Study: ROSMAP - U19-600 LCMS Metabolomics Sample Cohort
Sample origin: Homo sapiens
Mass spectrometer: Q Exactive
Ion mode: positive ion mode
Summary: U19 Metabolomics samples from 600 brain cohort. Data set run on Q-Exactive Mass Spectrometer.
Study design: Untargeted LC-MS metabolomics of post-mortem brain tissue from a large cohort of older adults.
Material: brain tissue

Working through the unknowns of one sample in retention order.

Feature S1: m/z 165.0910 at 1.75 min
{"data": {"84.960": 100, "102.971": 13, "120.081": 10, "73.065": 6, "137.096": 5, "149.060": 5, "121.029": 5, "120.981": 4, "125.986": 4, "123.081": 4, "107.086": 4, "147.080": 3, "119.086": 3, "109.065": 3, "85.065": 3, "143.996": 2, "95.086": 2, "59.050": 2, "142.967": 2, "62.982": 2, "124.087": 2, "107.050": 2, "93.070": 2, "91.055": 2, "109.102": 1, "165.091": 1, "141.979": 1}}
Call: Small ions: 137.096 C9H13O+, 120.081 C8H10N+.

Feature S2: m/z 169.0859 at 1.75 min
{"data": {"123.081": [100, "C8H11O+ loss of CH2O2"], "95.086": [56, "C7H11+ loss of C2H2O3"], "151.075": [25, "C9H11O2+ loss of H2O"], "81.070": [24, "C6H9+ loss of C3H4O3"], "109.065": [23, "C7H9O+ loss of C2H4O2"], "125.060": [23, "C7H9O2+ loss of C2H4O"], "128.019": 22, "105.070": [21, "C8H9+ loss of CH2O2 + H2O"], "79.055": [20, "C6H7+ loss of C3H6O3"], "146.030": 20, "125.107": 18, "169.086": [16, "C9H13O3+ (precursor)"], "100.113": 15, "88.953": 12, "124.084": 11, "147.025": 11, "118.035": 10, "146.981": 10, "84.960": 9, "110.009": 9, "128.971": 9, "67.055": [8, "C5H7+ loss of C4H6O3"], "111.044": [7, "C6H7O2+ loss of C3H6O"], "100.025": 6, "86.956": 6, "141.055": [5, "C7H9O3+ loss of C2H4"], "99.904": 5, "87.945": 5}}
Call: C9H13O3+; most likely C9H12O3 as [M+H]+. No structure assigned.

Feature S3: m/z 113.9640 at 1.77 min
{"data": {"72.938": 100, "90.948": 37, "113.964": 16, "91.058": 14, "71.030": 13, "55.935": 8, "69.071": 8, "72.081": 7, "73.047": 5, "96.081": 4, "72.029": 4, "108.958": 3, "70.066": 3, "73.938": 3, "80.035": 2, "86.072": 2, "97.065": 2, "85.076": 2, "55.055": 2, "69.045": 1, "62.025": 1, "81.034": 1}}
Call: Likely iron adduct ion: FeC2H4NO+.

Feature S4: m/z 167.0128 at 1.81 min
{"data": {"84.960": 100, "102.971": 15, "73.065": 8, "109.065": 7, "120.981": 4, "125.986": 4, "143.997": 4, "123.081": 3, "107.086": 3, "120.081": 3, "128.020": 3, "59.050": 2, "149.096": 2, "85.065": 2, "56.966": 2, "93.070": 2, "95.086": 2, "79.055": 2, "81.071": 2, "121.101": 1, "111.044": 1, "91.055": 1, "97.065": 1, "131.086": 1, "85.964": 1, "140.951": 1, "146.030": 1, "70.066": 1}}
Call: Reads as inorganic or metal-containing ion.

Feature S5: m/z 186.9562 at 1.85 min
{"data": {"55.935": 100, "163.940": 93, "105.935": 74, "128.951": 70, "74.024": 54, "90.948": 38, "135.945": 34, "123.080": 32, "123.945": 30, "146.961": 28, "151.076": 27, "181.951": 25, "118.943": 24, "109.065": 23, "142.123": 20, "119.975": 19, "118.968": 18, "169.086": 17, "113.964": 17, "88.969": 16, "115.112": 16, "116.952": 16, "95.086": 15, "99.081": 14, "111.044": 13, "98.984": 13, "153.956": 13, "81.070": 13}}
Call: Reads as inorganic or metal-containing ion.

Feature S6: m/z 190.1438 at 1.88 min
{"data": {"144.102": [100, "C7H14NO2+ loss of C2H6O"], "130.123": [97, "C7H16NO+ loss of C2H4O2"], "72.081": [91, "C4H10N+ loss of C5H10O3"], "112.112": [90, "C7H14N+ loss of C2H6O3"], "172.133": [46, "C9H18NO2+ loss of H2O"], "95.086": [33, "C7H11+ loss of C2H9NO3"], "190.144": [29, "C9H20NO3+ (precursor)"], "88.040": [22, "C3H6NO2+ loss of C6H14O"], "105.963": 22, "128.019": 16, "145.105": 15, "121.966": 15, "148.977": 12, "166.988": 11, "146.060": 11, "118.086": [11, "C5H12NO2+ loss of C4H8O"], "113.116": 10, "119.086": [10, "C9H11+ loss of H9NO3"], "131.126": 10, "71.050": [9, "C4H7O+ loss of C5H13NO2"], "59.050": [9, "C3H7O+ loss of C6H13NO2"], "69.071": [8, "C5H9+ loss of C4H11NO3"], "113.096": [8, "C7H13O+ loss of C2H7NO2"], "103.956": 8, "115.869": 8, "154.123": [8, "C9H16NO+ loss of 2 H2O"], "148.085": 7, "109.102": [6, "C8H13+ loss of CH7NO3"]}}
Call: C9H20NO3+; most likely C9H19NO3 as [M+H]+. No structure assigned.

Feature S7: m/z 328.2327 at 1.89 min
{"data": {"89.060": [100, "C4H9O2+"], "283.175": [68, "C12H27O7+ loss of C2H7N"], "133.086": [62, "C6H13O3+ loss of C8H21NO4"], "177.112": [15, "C8H17O4+ loss of C6H17NO3"], "284.178": 10, "264.873": 7, "134.089": 5, "328.232": [4, "C14H34NO7+ (precursor)"], "90.064": 4, "86.097": 4, "70.066": 4, "246.863": 3, "307.066": 3}}
Call: [M+NH4]+ of C14H30O7; best candidate, uncertain: CCOCCOCCOCCOCCOCCOCCO. Likely class: Organooxygen compounds.
Candidates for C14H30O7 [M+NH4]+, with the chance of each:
- CCOCCOCCOCCOCCOCCOCCO, p=62%
- something else, p=38%

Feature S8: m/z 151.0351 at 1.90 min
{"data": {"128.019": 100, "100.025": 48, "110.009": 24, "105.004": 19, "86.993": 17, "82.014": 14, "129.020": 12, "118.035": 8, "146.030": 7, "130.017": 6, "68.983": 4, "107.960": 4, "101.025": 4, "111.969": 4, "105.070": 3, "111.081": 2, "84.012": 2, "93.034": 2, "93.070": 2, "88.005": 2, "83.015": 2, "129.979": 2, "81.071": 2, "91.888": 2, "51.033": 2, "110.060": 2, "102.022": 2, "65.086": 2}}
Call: Likely magnesium adduct ion: MgC5H7N2O2+.

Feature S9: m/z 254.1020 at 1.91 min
{"data": {"136.076": [100, "C8H10NO+ tyrosine immonium"], "208.097": [31, "C11H14NO3+ loss of CH2O2"], "137.079": 14, "165.055": [8, "C9H9O3+ loss of C3H7NO2"], "90.977": 4, "209.101": 4, "232.923": 3, "182.081": 3, "110.071": 3, "240.871": 3, "123.045": 3, "119.050": 3, "164.154": 3, "213.922": 3, "171.060": 3, "90.960": 3, "183.845": 3}}
Call: [M+H]+ of C12H15NO5, probably N-Lactoyl-tyrosine (N-Lac-Tyr), CC(O)C(=O)NC(Cc1ccc(O)cc1)C(=O)O.
Candidates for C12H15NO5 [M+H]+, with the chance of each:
- N-Lactoyl-tyrosine (N-Lac-Tyr), CC(O)C(=O)NC(Cc1ccc(O)cc1)C(=O)O, p=89%
- something else, p=11%

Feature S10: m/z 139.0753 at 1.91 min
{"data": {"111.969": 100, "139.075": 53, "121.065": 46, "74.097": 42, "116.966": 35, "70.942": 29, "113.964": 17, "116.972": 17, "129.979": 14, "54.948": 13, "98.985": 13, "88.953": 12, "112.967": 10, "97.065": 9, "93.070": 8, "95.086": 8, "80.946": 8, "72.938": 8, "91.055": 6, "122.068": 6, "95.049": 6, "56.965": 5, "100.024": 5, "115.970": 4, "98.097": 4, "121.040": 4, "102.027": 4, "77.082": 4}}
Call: Best ion formula, uncertain: C8H11O2+. This scan alone may not settle the call. Much of the strong signal is not assigned to this ion.

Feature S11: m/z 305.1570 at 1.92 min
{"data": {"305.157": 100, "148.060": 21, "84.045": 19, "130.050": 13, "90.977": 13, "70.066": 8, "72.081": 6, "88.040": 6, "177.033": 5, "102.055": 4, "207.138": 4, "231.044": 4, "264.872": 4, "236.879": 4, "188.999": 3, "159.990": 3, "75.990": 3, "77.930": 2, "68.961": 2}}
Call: Best ion formula, uncertain: C17H22NO4+. What was isolated is the M+1 isotope of that ion.

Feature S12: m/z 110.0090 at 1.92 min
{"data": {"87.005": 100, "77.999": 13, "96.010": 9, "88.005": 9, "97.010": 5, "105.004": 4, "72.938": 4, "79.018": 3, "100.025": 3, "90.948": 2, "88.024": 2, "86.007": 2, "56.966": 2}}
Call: Likely magnesium adduct ion: MgC3H4NO2+.

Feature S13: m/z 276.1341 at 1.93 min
{"data": {"188.071": [100, "C11H10NO2+ loss of C3H8N2O"], "205.097": [48, "C11H13N2O2+ loss of C3H5NO"], "146.060": [12, "C9H8NO+ loss of C5H10N2O2"], "189.074": 11, "99.056": [9, "C4H7N2O+ loss of C10H11NO2"], "276.134": [9, "C14H18N3O3+ (precursor)"], "206.101": 6, "159.092": [5, "C10H11N2+ loss of C4H7NO3"], "98.985": 4, "253.880": 4, "197.891": 4, "230.129": 4, "130.065": 3, "84.960": 3, "235.871": 3, "217.094": 3, "181.032": 3, "132.081": 3, "211.917": 3, "91.889": 3, "175.940": 3, "144.081": 3, "84.059": 3}}
Call: Likely Alanyl-tryptophan, CC(N)C(=O)NC(Cc1c[nH]c2ccccc12)C(=O)O or a close isomer (C14H17N3O3, [M+H]+).
Candidates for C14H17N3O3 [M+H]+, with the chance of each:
- Alanyl-tryptophan, CC(N)C(=O)NC(Cc1c[nH]c2ccccc12)C(=O)O, p=73%
- something else, p=27%

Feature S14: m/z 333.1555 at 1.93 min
{"data": {"167.070": [100, "C9H11O3+ loss of C7H10N4O"], "137.060": [95, "C8H9O2+ loss of C8H12N4O2"], "315.145": [21, "C16H19N4O3+ loss of H2O"], "188.070": [21, "C11H10NO2+ loss of C5H11N3O2"], "83.061": [16, "C4H7N2+"], "130.065": [12, "C9H8N+"], "168.073": 10, "138.063": 9, "316.128": 7, "270.124": [7, "C15H16N3O2+ loss of CH5NO2"], "84.045": [6, "C4H6NO+"], "132.081": [6, "C9H10N+"], "205.097": 4, "101.071": 3, "86.097": 3, "316.146": 3, "271.097": 3, "187.086": 3, "159.092": 3, "189.074": 2, "283.097": 2, "131.069": 2, "123.044": 2, "288.099": 2, "243.101": 2, "146.060": 2, "317.132": 2, "271.126": 2}}
Call: [M+H]+ of C16H20N4O4; a weak lead is Glutaminyl-tryptophan, NC(=O)CCC(N)C(=O)NC(Cc1c[nH]c2ccccc12)C(=O)O or something close to it.
Candidates, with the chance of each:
- Glutaminyl-tryptophan, NC(=O)CCC(N)C(=O)NC(Cc1c[nH]c2ccccc12)C(=O)O as [M+H]+, p=64%
- NC(=O)C(N)CCC(=O)NC(Cc1c[nH]c2ccccc12)C(=O)O as [M+H]+, p=4%
- PyroGlu-Trp, O=C1CCC(C(=O)NC(Cc2c[nH]c3ccccc23)C(=O)O)N1 as [M+NH4]+, p=3%
- something else, p=29%

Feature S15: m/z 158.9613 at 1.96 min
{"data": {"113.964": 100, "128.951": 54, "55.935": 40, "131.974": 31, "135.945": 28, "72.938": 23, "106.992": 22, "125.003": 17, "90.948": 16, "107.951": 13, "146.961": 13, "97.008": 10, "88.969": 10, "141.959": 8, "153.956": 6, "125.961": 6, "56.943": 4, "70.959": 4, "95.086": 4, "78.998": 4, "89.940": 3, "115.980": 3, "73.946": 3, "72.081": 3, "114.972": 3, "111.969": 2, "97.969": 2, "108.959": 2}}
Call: Reads as inorganic or metal-containing ion.

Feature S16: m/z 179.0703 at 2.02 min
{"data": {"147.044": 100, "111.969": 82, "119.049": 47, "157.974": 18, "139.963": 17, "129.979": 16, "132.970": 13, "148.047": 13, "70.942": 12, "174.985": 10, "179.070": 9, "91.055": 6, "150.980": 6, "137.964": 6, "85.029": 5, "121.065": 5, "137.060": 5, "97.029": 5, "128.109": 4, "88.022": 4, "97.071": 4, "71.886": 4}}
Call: [M+H]+ of C10H10O3, probably Methyl 4-hydroxycinnamate, COC(=O)C=Cc1ccc(O)cc1. Much of the strong signal is not assigned to this ion.

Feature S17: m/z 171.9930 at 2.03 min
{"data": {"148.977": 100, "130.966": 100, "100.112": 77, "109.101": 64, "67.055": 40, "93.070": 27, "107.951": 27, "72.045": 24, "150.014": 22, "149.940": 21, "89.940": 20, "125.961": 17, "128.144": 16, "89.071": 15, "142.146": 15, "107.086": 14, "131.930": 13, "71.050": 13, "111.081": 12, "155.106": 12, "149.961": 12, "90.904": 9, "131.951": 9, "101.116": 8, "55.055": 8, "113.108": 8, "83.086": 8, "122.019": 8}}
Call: Reads as inorganic or metal-containing ion.

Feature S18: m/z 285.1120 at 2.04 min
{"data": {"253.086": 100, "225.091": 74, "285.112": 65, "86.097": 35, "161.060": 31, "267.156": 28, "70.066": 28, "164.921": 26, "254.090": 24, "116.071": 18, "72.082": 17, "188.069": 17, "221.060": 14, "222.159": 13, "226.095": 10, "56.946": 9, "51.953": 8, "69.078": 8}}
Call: Neutral losses: CH4O to 253.086, C2H4O2 to 225.091. Small ions: 116.071 C5H10NO2+, 86.097 C5H12N+. Possible markers: 86.097 (leucine or isoleucine immonium).

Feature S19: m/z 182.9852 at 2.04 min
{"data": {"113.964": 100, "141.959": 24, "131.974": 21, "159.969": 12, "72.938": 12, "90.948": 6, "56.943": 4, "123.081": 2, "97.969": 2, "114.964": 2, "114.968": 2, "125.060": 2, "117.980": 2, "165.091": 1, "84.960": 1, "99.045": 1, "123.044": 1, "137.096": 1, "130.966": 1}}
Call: Reads as inorganic or metal-containing ion.
